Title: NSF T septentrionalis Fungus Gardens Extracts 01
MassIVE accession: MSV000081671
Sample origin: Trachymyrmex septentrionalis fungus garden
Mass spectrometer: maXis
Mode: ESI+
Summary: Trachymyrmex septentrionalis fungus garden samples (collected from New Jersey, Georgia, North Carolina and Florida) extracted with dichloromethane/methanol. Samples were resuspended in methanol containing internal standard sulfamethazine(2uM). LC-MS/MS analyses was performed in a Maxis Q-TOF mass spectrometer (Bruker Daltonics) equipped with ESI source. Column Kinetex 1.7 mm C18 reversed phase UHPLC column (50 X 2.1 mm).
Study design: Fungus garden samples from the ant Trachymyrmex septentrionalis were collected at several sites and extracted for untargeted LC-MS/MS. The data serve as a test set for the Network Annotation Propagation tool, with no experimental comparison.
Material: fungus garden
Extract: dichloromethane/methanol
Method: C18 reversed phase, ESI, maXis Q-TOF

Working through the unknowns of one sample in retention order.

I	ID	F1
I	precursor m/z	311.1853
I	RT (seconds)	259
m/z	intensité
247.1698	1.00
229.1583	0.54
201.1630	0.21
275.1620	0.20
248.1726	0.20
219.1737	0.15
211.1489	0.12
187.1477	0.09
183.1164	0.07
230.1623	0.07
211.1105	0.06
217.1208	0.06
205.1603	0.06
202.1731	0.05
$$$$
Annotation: Likely formula C17H26O5 ([M+H]+, ion C17H27O5+). (p = 0.78).
Assigned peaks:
- 247.1698 C16H23O2+ (CH2O2 + H2O lost)
- 229.1583 C16H21O+ (CH6O4 lost)
- 219.1737 C15H23O+ (C2H4O4 lost)
- 211.1489 C16H19+
- 201.1630 C15H21+
- 187.1477 C14H19+
- 183.1164 C14H15+

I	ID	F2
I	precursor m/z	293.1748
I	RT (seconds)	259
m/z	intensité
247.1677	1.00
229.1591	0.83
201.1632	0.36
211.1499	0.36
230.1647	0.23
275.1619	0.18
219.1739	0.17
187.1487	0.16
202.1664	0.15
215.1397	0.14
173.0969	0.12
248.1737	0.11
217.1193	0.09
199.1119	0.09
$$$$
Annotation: Likely formula C17H24O4 ([M+H]+, ion C17H25O4+).

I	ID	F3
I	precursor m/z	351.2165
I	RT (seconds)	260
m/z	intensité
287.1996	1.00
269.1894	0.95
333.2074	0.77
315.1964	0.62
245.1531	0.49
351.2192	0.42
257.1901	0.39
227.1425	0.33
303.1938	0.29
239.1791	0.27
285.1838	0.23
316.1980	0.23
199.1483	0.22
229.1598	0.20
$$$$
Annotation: Composition C20H31O5+; not identified further. This scan alone may not settle the call. (p = 0.96).
Assigned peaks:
- 351.2192 C20H31O5+ (precursor)
- 333.2074 C20H29O4+ (H2O lost)
- 315.1964 C20H27O3+ (2 H2O lost)
- 303.1938 C19H27O3+ (CH4O2 lost)
- 287.1996 C19H27O2+ (CH2O2 + H2O lost)
- 285.1838 C19H25O2+ (CH6O3 lost)
- 269.1894 C19H25O+ (CH6O4 lost)
- 257.1901 C18H25O+ (C2H6O4 lost)
- 245.1531 C16H21O2+
- 239.1791 C18H23+
- 199.1483 C15H19+

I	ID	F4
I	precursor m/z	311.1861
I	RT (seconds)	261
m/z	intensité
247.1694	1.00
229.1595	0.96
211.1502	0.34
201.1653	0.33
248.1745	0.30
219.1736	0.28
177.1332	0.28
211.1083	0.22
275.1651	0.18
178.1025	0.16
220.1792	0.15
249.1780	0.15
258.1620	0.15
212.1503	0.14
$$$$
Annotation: Best ion formula, uncertain: C17H27O5+. Another ion of the same compound would help confirm this.

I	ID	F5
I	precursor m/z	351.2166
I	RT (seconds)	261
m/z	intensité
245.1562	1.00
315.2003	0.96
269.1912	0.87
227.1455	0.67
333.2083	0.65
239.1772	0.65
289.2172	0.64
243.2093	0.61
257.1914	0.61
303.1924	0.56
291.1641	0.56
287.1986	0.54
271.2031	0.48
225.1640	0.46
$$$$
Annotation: Composition C20H31O5+; not identified further.

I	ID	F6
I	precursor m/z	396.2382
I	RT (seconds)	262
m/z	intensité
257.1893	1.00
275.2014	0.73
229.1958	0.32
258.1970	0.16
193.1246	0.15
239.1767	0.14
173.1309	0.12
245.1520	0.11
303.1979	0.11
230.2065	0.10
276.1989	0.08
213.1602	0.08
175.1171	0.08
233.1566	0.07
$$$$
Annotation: Best ion formula, uncertain: C21H34NO6+. (p = 0.81).
Assigned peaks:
- 275.2014 C18H27O2+
- 258.1970 C18H26O+•
- 257.1893 C18H25O+
- 229.1958 C17H25+

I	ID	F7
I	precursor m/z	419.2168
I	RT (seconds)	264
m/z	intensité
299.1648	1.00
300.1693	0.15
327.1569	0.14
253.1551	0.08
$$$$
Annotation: Best ion formula, uncertain: C22H31N2O6+. (p = 0.78).
Assigned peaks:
- 299.1648 C19H23O3+
- 253.1551 C13H21N2O3+

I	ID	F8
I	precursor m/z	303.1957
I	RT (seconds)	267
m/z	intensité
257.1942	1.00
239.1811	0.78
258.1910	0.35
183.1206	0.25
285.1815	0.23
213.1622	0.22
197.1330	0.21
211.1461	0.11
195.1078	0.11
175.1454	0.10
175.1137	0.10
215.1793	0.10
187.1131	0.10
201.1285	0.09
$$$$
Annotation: Best ion formula, uncertain: C19H27O3+.

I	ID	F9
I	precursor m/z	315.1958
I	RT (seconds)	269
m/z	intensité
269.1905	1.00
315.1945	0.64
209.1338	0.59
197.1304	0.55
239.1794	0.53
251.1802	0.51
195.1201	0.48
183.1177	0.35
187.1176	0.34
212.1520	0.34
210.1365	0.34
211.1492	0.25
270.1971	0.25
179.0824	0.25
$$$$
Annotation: Best ion formula, uncertain: C20H27O3+.

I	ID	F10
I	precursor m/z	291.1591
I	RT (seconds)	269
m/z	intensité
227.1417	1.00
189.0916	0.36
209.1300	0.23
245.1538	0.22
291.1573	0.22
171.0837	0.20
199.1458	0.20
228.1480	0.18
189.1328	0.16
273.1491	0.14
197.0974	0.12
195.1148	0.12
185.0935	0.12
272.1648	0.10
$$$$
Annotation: Composition C17H23O4+; not identified further.

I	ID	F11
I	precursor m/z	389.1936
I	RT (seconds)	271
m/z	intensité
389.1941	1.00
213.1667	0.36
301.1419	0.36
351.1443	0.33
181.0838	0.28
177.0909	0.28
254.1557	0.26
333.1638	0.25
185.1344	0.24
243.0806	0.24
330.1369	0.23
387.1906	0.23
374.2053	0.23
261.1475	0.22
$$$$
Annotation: Best ion formula, uncertain: C20H30NaO6+. Much of the strong signal is not assigned to this ion.

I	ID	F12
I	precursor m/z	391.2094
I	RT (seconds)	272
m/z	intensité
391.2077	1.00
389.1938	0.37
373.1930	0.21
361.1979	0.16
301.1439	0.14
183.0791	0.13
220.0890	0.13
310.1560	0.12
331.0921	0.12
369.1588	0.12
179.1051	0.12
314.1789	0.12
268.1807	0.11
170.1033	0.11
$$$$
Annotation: Best ion formula, uncertain: C20H32NaO6+.

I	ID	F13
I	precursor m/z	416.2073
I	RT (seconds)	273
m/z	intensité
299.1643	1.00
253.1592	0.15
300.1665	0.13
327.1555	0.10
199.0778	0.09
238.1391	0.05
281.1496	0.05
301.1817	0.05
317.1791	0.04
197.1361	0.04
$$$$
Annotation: Best ion formula, uncertain: C23H30NO6+. (p = 0.57).
Assigned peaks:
- 299.1643 C19H23O3+
- 253.1592 C18H21O+

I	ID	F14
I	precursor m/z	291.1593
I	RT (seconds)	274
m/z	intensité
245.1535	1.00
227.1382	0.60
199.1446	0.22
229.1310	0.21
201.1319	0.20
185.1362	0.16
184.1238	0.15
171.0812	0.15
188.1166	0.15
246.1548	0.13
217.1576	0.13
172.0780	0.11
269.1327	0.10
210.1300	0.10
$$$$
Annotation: Composition C17H23O4+; not identified further. Much of the strong signal is not assigned to this ion.

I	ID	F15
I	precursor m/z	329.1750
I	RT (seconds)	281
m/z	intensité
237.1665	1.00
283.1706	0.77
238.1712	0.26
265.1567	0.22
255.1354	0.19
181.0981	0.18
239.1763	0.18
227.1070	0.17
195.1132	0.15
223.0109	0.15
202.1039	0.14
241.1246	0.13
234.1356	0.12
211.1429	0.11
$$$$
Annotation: Best ion formula, uncertain: C20H25O4+. Much of the strong signal is not assigned to this ion.

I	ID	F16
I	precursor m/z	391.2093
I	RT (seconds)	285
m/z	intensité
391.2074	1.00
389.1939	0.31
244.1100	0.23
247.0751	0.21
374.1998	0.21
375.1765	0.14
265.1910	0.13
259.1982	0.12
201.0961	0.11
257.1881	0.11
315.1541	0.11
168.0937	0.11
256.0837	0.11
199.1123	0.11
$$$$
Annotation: Best ion formula, uncertain: C20H32NaO6+.

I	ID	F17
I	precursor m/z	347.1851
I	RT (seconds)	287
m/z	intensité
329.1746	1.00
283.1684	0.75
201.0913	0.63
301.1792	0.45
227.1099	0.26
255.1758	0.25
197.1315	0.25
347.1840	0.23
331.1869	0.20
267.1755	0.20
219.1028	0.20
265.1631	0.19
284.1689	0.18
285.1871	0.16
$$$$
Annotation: Likely formula C20H26O5 ([M+H]+, ion C20H27O5+). (p = 0.75).
Assigned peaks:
- 347.1840 C20H27O5+ (precursor)
- 329.1746 C20H25O4+ (H2O lost)
- 301.1792 C19H25O3+ (CH2O2 lost)
- 283.1684 C19H23O2+ (CH2O2 + H2O lost)
- 201.0913 C13H13O2+
- 197.1315 C15H17+

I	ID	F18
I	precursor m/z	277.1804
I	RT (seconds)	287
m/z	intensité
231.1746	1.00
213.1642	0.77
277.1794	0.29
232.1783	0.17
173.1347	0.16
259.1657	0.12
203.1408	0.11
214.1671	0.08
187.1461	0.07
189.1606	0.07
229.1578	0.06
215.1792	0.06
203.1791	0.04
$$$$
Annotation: Likely formula C17H24O3 ([M+H]+, ion C17H25O3+). (p = 0.73).
Ranked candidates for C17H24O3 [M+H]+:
- 13-Keto-8(14)-Podocarpen-18-oic acid, CC1(C(=O)O)CCCC2(C)C3CCC(=O)C=C3CCC12: 11%
- C=C1CCCC2(C)CC3OC(=O)C4(CC4C)C3CC12O: 3%
- other: 86%
Assigned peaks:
- 277.1794 C17H25O3+ (precursor)
- 231.1746 C16H23O+ (CH2O2 lost)
- 229.1578 C16H21O+ (CH4O2 lost)
- 215.1792 C16H23+ (CH2O3 lost)
- 213.1642 C16H21+ (CH2O2 + H2O lost)
- 203.1791 C15H23+ (C2H2O3 lost)

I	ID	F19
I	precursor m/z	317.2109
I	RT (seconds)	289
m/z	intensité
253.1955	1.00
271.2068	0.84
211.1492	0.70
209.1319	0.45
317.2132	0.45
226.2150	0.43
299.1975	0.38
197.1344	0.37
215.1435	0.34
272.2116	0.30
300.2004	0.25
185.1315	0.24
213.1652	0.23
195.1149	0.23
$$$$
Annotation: Composition C20H29O3+; not identified further.

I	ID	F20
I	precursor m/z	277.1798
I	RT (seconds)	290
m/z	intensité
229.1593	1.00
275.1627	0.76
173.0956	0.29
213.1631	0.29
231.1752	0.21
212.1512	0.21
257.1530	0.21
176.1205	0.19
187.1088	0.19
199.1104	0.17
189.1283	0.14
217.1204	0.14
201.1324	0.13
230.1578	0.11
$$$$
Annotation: Composition C17H25O3+; not identified further.

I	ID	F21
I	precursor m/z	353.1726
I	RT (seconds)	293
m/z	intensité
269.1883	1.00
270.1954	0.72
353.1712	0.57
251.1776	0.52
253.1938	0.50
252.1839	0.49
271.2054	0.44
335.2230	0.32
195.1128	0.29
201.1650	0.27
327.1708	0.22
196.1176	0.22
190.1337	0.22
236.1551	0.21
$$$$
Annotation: Best ion formula, uncertain: C20H26NaO4+.

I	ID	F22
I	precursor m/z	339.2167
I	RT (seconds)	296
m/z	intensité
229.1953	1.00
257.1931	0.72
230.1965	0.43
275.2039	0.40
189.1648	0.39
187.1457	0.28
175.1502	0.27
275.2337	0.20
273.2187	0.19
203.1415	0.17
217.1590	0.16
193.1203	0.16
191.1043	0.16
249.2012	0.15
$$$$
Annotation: Best ion formula, uncertain: C19H31O5+. Much of the strong signal is not assigned to this ion.

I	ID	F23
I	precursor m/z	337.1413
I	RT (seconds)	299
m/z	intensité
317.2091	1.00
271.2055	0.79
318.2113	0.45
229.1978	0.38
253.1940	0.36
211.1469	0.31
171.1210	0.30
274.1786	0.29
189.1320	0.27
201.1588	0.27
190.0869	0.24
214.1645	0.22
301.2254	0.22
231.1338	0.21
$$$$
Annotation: Best ion formula, uncertain: C19H22NaO4+. Another ion of the same compound would help confirm this. Much of the strong signal is not assigned to this ion.

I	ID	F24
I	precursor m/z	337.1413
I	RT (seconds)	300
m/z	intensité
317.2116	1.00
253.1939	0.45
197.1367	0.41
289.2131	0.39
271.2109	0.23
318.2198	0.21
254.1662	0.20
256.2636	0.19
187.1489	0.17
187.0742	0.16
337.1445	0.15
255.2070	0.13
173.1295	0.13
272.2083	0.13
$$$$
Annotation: Best ion formula, uncertain: C19H22NaO4+. Another ion of the same compound would help confirm this. Much of the strong signal is not assigned to this ion.

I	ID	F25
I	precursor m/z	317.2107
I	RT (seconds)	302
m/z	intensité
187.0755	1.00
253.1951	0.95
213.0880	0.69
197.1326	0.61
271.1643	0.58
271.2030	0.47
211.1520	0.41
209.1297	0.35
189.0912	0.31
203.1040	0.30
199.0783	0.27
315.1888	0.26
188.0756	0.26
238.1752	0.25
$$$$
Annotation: Likely formula C20H28O3 ([M+H]+, ion C20H29O3+). Much of the strong signal is not assigned to this ion.

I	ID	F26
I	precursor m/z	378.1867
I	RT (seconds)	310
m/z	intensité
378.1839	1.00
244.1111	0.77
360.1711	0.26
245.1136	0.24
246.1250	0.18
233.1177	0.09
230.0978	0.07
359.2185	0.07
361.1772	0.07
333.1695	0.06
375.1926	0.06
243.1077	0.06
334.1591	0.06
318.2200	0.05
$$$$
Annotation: Best ion formula, uncertain: C27H24NO+. This scan alone may not settle the call.

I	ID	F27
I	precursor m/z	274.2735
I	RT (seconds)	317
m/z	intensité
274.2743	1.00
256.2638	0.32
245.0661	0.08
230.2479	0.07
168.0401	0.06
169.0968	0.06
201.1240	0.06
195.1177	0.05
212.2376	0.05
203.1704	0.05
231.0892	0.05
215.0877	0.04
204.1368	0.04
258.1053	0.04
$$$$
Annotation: Best ion formula, uncertain: C16H36NO2+.

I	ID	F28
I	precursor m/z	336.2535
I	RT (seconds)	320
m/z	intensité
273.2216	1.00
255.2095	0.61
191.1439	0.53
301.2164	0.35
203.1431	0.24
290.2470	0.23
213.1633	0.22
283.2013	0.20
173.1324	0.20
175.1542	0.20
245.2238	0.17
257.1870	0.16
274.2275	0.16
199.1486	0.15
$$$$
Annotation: Composition C20H34NO3+; not identified further.

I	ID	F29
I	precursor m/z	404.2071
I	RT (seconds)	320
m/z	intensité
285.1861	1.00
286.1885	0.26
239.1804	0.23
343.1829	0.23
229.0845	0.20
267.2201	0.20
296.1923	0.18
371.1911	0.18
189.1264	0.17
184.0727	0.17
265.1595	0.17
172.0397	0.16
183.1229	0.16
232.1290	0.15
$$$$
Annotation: Best ion formula, uncertain: C22H30NO6+. This scan alone may not settle the call.
